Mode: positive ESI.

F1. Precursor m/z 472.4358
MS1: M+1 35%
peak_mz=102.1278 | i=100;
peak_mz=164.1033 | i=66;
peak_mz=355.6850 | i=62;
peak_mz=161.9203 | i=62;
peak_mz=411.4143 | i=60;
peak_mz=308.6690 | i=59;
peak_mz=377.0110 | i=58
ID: Best ion formula, uncertain: C28H58NO4+. A better scan would help confirm this. Much of the strong signal is not assigned to this ion. Eluted at 11.1 min. Collision energy 21.

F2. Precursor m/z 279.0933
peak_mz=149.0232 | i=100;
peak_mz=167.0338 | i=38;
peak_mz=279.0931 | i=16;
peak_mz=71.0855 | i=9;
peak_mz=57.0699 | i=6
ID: Formula: undetermined. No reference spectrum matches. The spectrum may be mixed. Eluted at 11.1 min. Collision energy 21.

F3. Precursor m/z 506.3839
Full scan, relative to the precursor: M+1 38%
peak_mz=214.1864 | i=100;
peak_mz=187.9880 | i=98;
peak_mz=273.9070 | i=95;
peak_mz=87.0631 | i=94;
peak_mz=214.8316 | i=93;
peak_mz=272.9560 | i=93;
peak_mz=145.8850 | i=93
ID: Best ion formula, uncertain: C30H52NO5+. A better scan would help confirm this. Much of the strong signal is not assigned to this ion. Eluted at 11.2 min. Collision energy 21.

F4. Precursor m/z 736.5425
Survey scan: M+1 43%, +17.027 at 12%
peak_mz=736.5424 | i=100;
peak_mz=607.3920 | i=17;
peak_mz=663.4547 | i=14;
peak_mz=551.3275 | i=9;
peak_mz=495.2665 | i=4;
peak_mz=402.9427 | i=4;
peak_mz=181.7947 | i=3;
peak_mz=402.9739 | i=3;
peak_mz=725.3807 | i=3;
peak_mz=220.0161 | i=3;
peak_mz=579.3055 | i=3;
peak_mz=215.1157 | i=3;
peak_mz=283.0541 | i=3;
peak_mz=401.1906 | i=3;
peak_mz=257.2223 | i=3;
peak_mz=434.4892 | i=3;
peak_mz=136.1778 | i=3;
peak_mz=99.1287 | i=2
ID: Ranked ion formulas (unconfirmed): C46H75NO4P+ (54% of fragment height). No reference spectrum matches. Eluted at 11.2 min. Collision energy 21.

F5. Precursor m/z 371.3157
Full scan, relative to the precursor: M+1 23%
peak_mz=129.0547 | i=100 | annotation=C6H9O3+;
peak_mz=355.0697 | i=59;
peak_mz=111.0441 | i=53 | annotation=C6H7O2+;
peak_mz=147.0653 | i=48 | annotation=C6H11O4+;
peak_mz=371.3160 | i=34 | annotation=C22H43O4+ precursor;
peak_mz=259.1902 | i=31 | annotation=C14H27O4+ (C8H16 lost);
peak_mz=101.0599 | i=26 | annotation=C5H9O2+;
peak_mz=89.0597 | i=16;
peak_mz=302.9532 | i=16;
peak_mz=180.1468 | i=14;
peak_mz=73.0469 | i=14;
peak_mz=232.8109 | i=14;
peak_mz=235.2490 | i=13
ID: Likely Di(2-ethylhexyl) adipate, CCCCC(CC)COC(=O)CCCCC(=O)OCC(CC)CCCC (C22H42O4, [M+H]+). Likely class: Fatty Acyls. Eluted at 11.2 min. Collision energy 21.
Structure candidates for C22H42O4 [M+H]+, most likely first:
Di(2-ethylhexyl) adipate, CCCCC(CC)COC(=O)CCCCC(=O)OCC(CC)CCCC (0.88)
Dioctyl adipate, CCCCCCCCOC(=O)CCCCC(=O)OCCCCCCCC (0.03)
none of these (0.09)

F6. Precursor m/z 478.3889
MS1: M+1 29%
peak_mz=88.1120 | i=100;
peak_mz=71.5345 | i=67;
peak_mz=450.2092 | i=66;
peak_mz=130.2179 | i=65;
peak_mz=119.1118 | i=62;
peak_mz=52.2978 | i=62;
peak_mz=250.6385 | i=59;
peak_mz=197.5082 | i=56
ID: Best ion formula, uncertain: C29H52NO4+. Much of the strong signal is not assigned to this ion. Eluted at 11.2 min. Collision energy 21.

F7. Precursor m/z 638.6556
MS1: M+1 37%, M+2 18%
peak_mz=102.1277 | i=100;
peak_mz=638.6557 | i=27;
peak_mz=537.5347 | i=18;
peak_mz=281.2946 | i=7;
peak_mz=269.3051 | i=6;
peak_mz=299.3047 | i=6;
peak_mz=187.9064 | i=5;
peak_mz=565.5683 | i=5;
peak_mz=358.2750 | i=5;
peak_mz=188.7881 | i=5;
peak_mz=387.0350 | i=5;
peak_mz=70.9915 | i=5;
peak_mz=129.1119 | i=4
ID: Ranked ion formulas (unconfirmed): C40H84N3O2+ (45% of fragment height). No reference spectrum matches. Eluted at 11.2 min. Collision energy 21.

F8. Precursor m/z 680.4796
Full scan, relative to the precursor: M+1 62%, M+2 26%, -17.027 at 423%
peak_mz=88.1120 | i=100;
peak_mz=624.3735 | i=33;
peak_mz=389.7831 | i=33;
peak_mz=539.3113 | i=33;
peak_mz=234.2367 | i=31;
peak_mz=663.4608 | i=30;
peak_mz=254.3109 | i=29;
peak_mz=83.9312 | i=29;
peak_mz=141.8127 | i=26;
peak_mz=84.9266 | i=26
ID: Composition C42H67NO4P+; not identified further. Another ion of the same compound would help confirm this. Eluted at 11.2 min. Collision energy 21.

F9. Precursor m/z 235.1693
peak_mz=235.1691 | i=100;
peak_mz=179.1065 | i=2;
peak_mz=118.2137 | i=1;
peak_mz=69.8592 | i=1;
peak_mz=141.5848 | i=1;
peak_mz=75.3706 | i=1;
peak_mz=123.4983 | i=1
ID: Composition C15H23O2+; not identified further. A better scan would help confirm this. Eluted at 11.3 min. Collision energy 21.

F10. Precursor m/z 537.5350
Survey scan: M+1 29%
peak_mz=537.5348 | i=100 | annotation=C34H69N2O2+ precursor;
peak_mz=282.2790 | i=48 | annotation=C18H36NO+;
peak_mz=299.3056 | i=41 | annotation=C18H39N2O+;
peak_mz=281.2952 | i=26 | annotation=C18H37N2+;
peak_mz=112.8720 | i=2;
peak_mz=291.3245 | i=2;
peak_mz=96.1175 | i=2;
peak_mz=103.8696 | i=2;
peak_mz=93.1272 | i=2;
peak_mz=504.1051 | i=2;
peak_mz=122.8957 | i=2;
peak_mz=270.0237 | i=2;
peak_mz=149.8934 | i=2;
peak_mz=114.8920 | i=2;
peak_mz=84.9585 | i=2;
peak_mz=97.1031 | i=2
ID: [M+H]+ of C34H68N2O2; probably N-[2-(hexadecanoylamino)ethyl]hexadecanamide, CCCCCCCCCCCCCCCC(=O)NCCNC(=O)CCCCCCCCCCCCCCC or a near isomer. Likely class: Fatty Acyls. Eluted at 11.3 min. Collision energy 21.
Structure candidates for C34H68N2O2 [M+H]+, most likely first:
N-[2-(hexadecanoylamino)ethyl]hexadecanamide, CCCCCCCCCCCCCCCC(=O)NCCNC(=O)CCCCCCCCCCCCCCC (0.71)
2-hexyl-N-[2-(2-hexyldecanoylamino)ethyl]decanamide, CCCCCCCCC(CCCCCC)C(=O)NCCNC(=O)C(CCCCCC)CCCCCCCC (0.04)
none of these (0.25)

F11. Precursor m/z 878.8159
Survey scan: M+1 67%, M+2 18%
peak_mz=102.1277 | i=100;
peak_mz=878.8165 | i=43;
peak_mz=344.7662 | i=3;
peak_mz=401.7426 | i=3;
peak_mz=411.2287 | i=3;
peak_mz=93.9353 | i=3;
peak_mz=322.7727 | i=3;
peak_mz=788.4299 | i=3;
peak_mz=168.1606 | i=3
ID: Best ion formula, uncertain: C55H108NO6+. A better scan would help confirm this. Eluted at 11.3 min. Collision energy 21.

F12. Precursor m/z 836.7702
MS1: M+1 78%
peak_mz=836.7696 | i=100 | annotation=C52H102NO6+ precursor;
peak_mz=156.1383 | i=7 | annotation=C9H18NO+;
peak_mz=596.6353 | i=5 | annotation=C39H82NO2+;
peak_mz=174.1486 | i=5 | annotation=C9H20NO2+;
peak_mz=128.9999 | i=5
ID: Best ion formula, uncertain: C52H102NO6+. Eluted at 11.3 min. Collision energy 21.
Structure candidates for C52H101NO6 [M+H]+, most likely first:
CCCCCC(CCCCC)CC(=O)OCCCCCCCCC(CCCCCCCCOC(=O)CC(CCCCC)CCCCC)OC(=O)CCCCN(CC)CC (0.06)
CCCCCC(CCCCC)CCOC(=O)CCCCCCCC(CCCCCCCC(=O)OCCC(CCCCC)CCCCC)OC(=O)CCCCN(CC)CC (0.04)
none of these (0.90)

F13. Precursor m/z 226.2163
peak_mz=226.2166 | i=100 | annotation=C14H28NO+ precursor;
peak_mz=154.1589 | i=11 | annotation=C10H20N+ (C4H8O lost);
peak_mz=86.0966 | i=8 | annotation=C5H12N+ (C9H16O lost);
peak_mz=126.1277 | i=6 | annotation=C8H16N+ (C6H12O lost);
peak_mz=100.1121 | i=4 | annotation=C6H14N+ (C8H14O lost);
peak_mz=90.9768 | i=4;
peak_mz=166.1589 | i=3 | annotation=C11H20N+ (C3H8O lost);
peak_mz=201.0655 | i=3;
peak_mz=184.1700 | i=3 | annotation=C11H22NO+ (C3H6 lost);
peak_mz=102.1276 | i=3 | annotation=C6H16N+ (C8H12O lost);
peak_mz=97.0979 | i=3;
peak_mz=132.1690 | i=3;
peak_mz=209.1580 | i=2
ID: Best ion formula, uncertain: C14H28NO+. Eluted at 11.3 min. Collision energy 21.

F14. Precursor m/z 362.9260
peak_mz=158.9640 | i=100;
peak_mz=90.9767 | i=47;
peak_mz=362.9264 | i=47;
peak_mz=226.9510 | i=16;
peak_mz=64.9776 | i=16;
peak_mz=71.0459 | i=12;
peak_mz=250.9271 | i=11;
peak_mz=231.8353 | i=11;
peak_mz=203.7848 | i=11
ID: Reads as salt cluster ion (C5HO6F6Na4+). Eluted at 11.3 min. Collision energy 21.

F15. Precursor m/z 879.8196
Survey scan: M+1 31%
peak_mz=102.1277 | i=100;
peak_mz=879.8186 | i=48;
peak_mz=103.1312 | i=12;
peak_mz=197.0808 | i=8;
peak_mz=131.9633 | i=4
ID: Best ion formula, uncertain: C55H108NO6+. What was isolated is the M+1 isotope of that ion. Eluted at 11.3 min. Collision energy 21.

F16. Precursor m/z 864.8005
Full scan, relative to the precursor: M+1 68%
peak_mz=864.8009 | i=100 | annotation=C54H106NO6+ precursor;
peak_mz=197.0806 | i=51 | annotation=C10H13O4+;
peak_mz=184.1701 | i=17 | annotation=C11H22NO+;
peak_mz=202.1805 | i=16 | annotation=C11H24NO2+;
peak_mz=198.0840 | i=16;
peak_mz=200.2006 | i=14 | annotation=C12H26NO+;
peak_mz=592.0580 | i=12;
peak_mz=140.8935 | i=12;
peak_mz=456.4108 | i=12;
peak_mz=644.7455 | i=12;
peak_mz=573.8600 | i=11;
peak_mz=382.3060 | i=11;
peak_mz=725.9559 | i=10
ID: Best ion formula, uncertain: C54H106NO6+. A better scan would help confirm this. Eluted at 11.3 min. Collision energy 21.

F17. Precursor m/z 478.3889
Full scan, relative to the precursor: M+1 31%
peak_mz=88.1121 | i=100 | annotation=C5H14N+;
peak_mz=478.3886 | i=7 | annotation=C29H52NO4+ precursor;
peak_mz=71.0856 | i=7 | annotation=C5H11+;
peak_mz=93.0328 | i=2;
peak_mz=391.2844 | i=2;
peak_mz=144.0149 | i=2;
peak_mz=233.0818 | i=2
ID: Best ion formula, uncertain: C29H52NO4+. Eluted at 11.3 min. Collision energy 21.

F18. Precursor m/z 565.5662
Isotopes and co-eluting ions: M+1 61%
peak_mz=565.5658 | i=100 | annotation=C36H73N2O2+ precursor;
peak_mz=282.2789 | i=25 | annotation=C18H36NO+;
peak_mz=310.3104 | i=24 | annotation=C20H40NO+;
peak_mz=299.3062 | i=23 | annotation=C18H39N2O+;
peak_mz=327.3369 | i=20 | annotation=C20H43N2O+;
peak_mz=309.3264 | i=16 | annotation=C20H41N2+;
peak_mz=281.2950 | i=15 | annotation=C18H37N2+;
peak_mz=105.0699 | i=2 | annotation=C8H9+;
peak_mz=92.0155 | i=2;
peak_mz=389.0712 | i=2;
peak_mz=216.9487 | i=2;
peak_mz=139.8366 | i=2;
peak_mz=182.9349 | i=2;
peak_mz=88.8651 | i=2
ID: [M+H]+ of C36H72N2O2; probably N-[2-(hexadecanoylamino)ethyl]octadecanamide, CCCCCCCCCCCCCCCCCC(=O)NCCNC(=O)CCCCCCCCCCCCCCC or a near isomer. Eluted at 11.4 min. Collision energy 21.
Structure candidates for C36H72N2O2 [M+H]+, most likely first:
N-[2-(hexadecanoylamino)ethyl]octadecanamide, CCCCCCCCCCCCCCCCCC(=O)NCCNC(=O)CCCCCCCCCCCCCCC (0.72)
none of these (0.28)

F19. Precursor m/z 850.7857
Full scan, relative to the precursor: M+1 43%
peak_mz=850.7865 | i=100 | annotation=C53H104NO6+ precursor;
peak_mz=188.1642 | i=14 | annotation=C10H22NO2+;
peak_mz=170.1543 | i=14 | annotation=C10H20NO+;
peak_mz=459.2206 | i=8;
peak_mz=177.1431 | i=8;
peak_mz=778.3507 | i=8
ID: Best ion formula, uncertain: C53H104NO6+. Eluted at 11.4 min. Collision energy 21.

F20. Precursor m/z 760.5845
peak_mz=184.0732 | i=100 | annotation=C5H15NO4P+;
peak_mz=760.5839 | i=67 | annotation=C42H83NO8P+ precursor;
peak_mz=299.0622 | i=12;
peak_mz=301.0593 | i=10;
peak_mz=505.1054 | i=7;
peak_mz=355.0712 | i=7;
peak_mz=361.0253 | i=7;
peak_mz=149.0446 | i=6 | annotation=C5H9O5+;
peak_mz=300.0621 | i=5;
peak_mz=430.9143 | i=5;
peak_mz=624.8558 | i=5;
peak_mz=416.0383 | i=5;
peak_mz=281.0523 | i=4;
peak_mz=221.0847 | i=4;
peak_mz=431.0878 | i=4;
peak_mz=739.0087 | i=4;
peak_mz=506.1125 | i=4;
peak_mz=360.0273 | i=4
ID: Probably PC 34:1, C42H82NO8P, as [M+H]+. The spectrum may be mixed. Eluted at 11.4 min. Collision energy 21.

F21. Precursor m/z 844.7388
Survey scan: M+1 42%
peak_mz=844.7393 | i=100 | annotation=C53H98NO6+ precursor;
peak_mz=575.5039 | i=22 | annotation=C37H67O4+;
peak_mz=545.4565 | i=21 | annotation=C35H61O4+;
peak_mz=573.4882 | i=21 | annotation=C37H65O4+;
peak_mz=202.0657 | i=14 | annotation=C15H8N+;
peak_mz=182.1905 | i=13 | annotation=C12H24N+;
peak_mz=495.5141 | i=11 | annotation=C33H67O2+;
peak_mz=366.9435 | i=10;
peak_mz=702.8476 | i=9;
peak_mz=443.0599 | i=9;
peak_mz=626.1757 | i=9
ID: Best ion formula, uncertain: C53H98NO6+. Likely class: Glycerolipids. Eluted at 11.4 min. Collision energy 21.

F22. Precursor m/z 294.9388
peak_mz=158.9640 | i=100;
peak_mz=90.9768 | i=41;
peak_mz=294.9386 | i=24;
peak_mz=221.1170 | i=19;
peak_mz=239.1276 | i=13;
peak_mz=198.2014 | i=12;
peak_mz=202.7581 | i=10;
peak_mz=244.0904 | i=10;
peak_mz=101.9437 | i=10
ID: Reads as salt cluster ion (C4O4F6Na3+). Eluted at 11.4 min. Collision energy 21.

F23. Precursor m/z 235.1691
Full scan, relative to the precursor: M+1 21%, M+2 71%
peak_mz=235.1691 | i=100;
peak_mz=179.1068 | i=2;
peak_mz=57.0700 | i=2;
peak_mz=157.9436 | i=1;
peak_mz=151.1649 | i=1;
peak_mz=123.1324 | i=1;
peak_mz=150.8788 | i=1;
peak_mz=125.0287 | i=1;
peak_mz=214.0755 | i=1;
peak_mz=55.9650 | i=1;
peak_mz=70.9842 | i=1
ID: Best ion formula, uncertain: C15H23O2+. Eluted at 11.4 min. Collision energy 21.

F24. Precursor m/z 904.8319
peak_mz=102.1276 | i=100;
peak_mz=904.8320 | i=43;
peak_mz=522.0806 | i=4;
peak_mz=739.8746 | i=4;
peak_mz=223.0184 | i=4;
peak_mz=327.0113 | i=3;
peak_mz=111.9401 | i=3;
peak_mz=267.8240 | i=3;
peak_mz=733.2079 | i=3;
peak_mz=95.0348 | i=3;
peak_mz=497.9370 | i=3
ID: Best ion formula, uncertain: C57H110NO6+. Eluted at 11.4 min. Collision energy 21.

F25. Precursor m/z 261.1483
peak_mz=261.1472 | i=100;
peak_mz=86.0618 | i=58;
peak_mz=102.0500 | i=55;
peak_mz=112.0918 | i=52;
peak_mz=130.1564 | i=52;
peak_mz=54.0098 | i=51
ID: Best ion formula, uncertain: C16H21O3+. A better scan would help confirm this. Eluted at 11.4 min. Collision energy 21.

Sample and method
Sample origin: Homo sapiens; human cytomegalovirus
Acquired on: Thermo Orbitrap Exploris 240
Treatment: HCMV infection with vehicle (water)
Time: 72 hours post infection
Strain: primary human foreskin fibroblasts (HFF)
Material: cultured primary fibroblast cells
Method: positive mode, reversed phase C18
Run details: dna synthesis inhibtor: H20 Time
Title: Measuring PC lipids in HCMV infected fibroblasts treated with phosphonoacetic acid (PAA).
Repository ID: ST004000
